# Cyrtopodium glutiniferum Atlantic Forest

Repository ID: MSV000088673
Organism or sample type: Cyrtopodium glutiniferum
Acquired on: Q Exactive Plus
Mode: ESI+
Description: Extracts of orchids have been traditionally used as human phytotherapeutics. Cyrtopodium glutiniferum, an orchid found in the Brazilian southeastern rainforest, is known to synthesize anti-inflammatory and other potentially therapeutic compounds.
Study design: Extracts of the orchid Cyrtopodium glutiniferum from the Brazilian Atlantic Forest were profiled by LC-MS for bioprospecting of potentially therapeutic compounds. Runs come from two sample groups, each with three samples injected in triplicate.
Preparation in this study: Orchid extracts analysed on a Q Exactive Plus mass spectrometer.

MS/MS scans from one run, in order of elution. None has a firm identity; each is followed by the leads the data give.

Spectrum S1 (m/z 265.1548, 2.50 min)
ms2 = [(85.029, 145, "C4H5O2+"), (85.065, 108, "C5H9O+"), (103.076, 118, "C5H11O2+"), (107.050, 131, "C7H7O+"), (137.108, 148, "C8H13N2+"), (138.115, 1000), (139.123, 108, "C8H15N2+"), (160.097, 119, "C7H14NO3+"), (248.113, 89), (265.155, 579, "precursor")]
Assignment: Tentative composition C14H21N2O3+. This ion alone may not settle the call.

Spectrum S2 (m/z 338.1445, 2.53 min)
ms2 = [(70.066, 591), (107.049, 282, "C7H7O+"), (116.071, 357), (123.045, 467, "C7H7O2+"), (127.039, 271, "C6H7O3+"), (137.060, 941, "C8H9O2+"), (141.055, 1000, "C7H9O3+"), (159.066, 611, "C7H11O4+"), (184.097, 730, "C9H14NO3+"), (285.096, 270)]
Assignment: Tentative composition C13H24NO9+.

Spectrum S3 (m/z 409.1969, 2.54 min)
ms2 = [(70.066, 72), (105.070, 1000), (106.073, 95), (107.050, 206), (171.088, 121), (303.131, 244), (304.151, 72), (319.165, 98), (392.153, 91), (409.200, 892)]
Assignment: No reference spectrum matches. Formula: undetermined. Fragments with one fitting formula: 107.050 C7H7O+, 105.070 C8H9+.

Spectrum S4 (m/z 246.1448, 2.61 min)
ms2 = [(70.066, 298, "C4H8N+"), (72.082, 324, "C4H10N+"), (84.081, 247, "C5H10N+"), (85.029, 254, "C4H5O2+"), (107.050, 1000, "C7H7O+"), (109.029, 288, "C6H5O2+"), (113.071, 248, "C5H9N2O+"), (127.039, 373, "C6H7O3+"), (140.082, 831, "C6H10N3O+"), (159.077, 389, "C6H11N2O3+")]
Assignment: Ion C10H20N3O4+, likely [M+H]+ of C10H19N3O4; structure open. Class: Carboxylic acids and derivatives.

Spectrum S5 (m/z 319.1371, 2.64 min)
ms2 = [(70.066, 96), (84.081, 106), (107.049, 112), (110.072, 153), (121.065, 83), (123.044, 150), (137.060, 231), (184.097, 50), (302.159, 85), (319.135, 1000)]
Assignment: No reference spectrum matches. Formula: undetermined. Fragments with one fitting formula: 137.060 C8H9O2+, 123.044 C7H7O2+, 110.072 C5H8N3+, 107.049 C7H7O+, 84.081 C5H10N+, 70.066 C4H8N+. Commonly read as 110.072 (histidine immonium), 84.081 (lysine or pipecolate immonium), 70.066 (proline immonium), though other structures fit.

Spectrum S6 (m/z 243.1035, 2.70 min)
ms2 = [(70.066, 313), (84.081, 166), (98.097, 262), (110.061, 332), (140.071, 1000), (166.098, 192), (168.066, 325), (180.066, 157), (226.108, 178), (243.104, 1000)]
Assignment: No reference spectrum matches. Formula: undetermined. Fragments with one fitting formula: 166.098 C8H12N3O+.

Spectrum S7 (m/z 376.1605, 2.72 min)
ms2 = [(85.029, 147, "C4H5O2+"), (147.044, 558, "C9H7O2+"), (178.087, 145, "C10H12NO2+"), (179.071, 440, "C10H11O3+"), (196.097, 281, "C10H14NO3+"), (214.108, 1000, "C10H16NO4+"), (215.111, 127), (216.123, 164, "C10H18NO4+"), (341.172, 132), (376.160, 297, "precursor")]
Assignment: Ion C16H26NO9+, likely [M+H]+ of C16H25NO9; structure open.

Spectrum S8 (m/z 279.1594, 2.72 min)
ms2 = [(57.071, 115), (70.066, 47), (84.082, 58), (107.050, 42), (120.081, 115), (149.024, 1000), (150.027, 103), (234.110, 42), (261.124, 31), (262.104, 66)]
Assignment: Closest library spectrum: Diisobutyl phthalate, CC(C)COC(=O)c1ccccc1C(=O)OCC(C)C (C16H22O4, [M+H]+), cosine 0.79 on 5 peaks; too weak to name it. Tentative formulas, best first: C16H23O4+ (score 0.32, explains 38%). Fragments with one fitting formula: 149.024 C8H5O3+, 120.081 C8H10N+, 84.082 C5H10N+. Commonly read as 149.024 (phthalate), though other structures fit.

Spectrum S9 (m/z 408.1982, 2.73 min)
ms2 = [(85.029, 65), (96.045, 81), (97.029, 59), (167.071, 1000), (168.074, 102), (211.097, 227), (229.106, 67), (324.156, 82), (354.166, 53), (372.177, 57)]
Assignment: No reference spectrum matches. Tentative formulas, best first: C16H30N3O9+ (score 0.86, explains 83%). If right, neutral C16H29N3O9, [M+H]+. If C16H30N3O9+: assigned ions: 372.177 C16H26N3O7+, 324.156 C15H22N3O5+, 211.097 C11H15O4+, 167.071 C9H11O3+, 97.029 C5H5O2+, 96.045 C5H6NO+, 85.029 C4H5O2+.

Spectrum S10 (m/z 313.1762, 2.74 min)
ms2 = [(70.066, 379, "C4H8N+"), (107.050, 413, "C7H7O+"), (137.060, 561, "C8H9O2+"), (142.123, 602, "C8H16NO+"), (151.040, 281, "C8H7O3+"), (152.071, 304, "C8H10NO2+"), (209.027, 460), (236.092, 289, "C12H14NO4+"), (295.166, 308, "C15H23N2O4+"), (313.176, 1000, "precursor")]
Assignment: Tentative composition C15H25N2O5+. This ion alone may not settle the call.

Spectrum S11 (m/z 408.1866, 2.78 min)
ms2 = [(70.066, 141), (85.029, 141, "C4H5O2+"), (96.045, 170), (110.072, 205), (137.060, 454, "C8H9O2+"), (167.071, 1000, "C9H11O3+"), (168.074, 122), (211.097, 267, "C11H15O4+"), (272.088, 215), (324.155, 179)]
Assignment: Ion C17H30NO10+, likely [M+NH4]+ of C17H26O10; structure open. A better scan would help confirm this.

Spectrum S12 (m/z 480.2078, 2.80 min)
ms2 = [(85.029, 1000, "C4H5O2+"), (86.097, 140), (97.029, 264, "C5H5O2+"), (121.065, 710, "C8H9O+"), (123.044, 163, "C7H7O2+"), (127.039, 346, "C6H7O3+"), (145.050, 468, "C6H9O4+"), (187.076, 185, "C12H11O2+"), (205.086, 145, "C12H13O3+"), (301.129, 190, "C14H21O7+")]
Assignment: Tentatively OCC1OC(OCCc2ccc(OC3OC(CO)C(O)C(O)C3O)cc2)C(O)C(O)C1O or a related isomer (C20H30O12, [M+NH4]+).

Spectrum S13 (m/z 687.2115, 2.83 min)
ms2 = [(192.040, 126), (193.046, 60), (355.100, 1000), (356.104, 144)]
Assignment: The ion is C28H40NaO18+.

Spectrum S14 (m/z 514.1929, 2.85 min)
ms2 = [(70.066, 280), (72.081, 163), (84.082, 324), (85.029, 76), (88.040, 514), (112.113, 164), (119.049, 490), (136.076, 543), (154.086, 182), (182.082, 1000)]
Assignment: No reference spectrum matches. Tentative formulas, best first: C23H32NO12+ (score 0.80, explains 75%). If C23H32NO12+: fragments: 182.082 C9H12NO3+, 154.086 C8H12NO2+, 119.049 C8H7O+, 85.029 C4H5O2+.

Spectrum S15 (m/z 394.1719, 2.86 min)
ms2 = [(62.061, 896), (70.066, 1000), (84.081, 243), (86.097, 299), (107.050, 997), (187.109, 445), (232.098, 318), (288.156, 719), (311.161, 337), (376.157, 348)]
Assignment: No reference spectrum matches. Formula: undetermined. Precursor loses C12H20O10 to 70.066. Fragments with one fitting formula: 107.050 C7H7O+, 86.097 C5H12N+, 84.081 C5H10N+, 70.066 C4H8N+. Commonly read as 86.097 (leucine or isoleucine immonium), 84.081 (lysine or pipecolate immonium), 70.066 (proline immonium), though other structures fit.
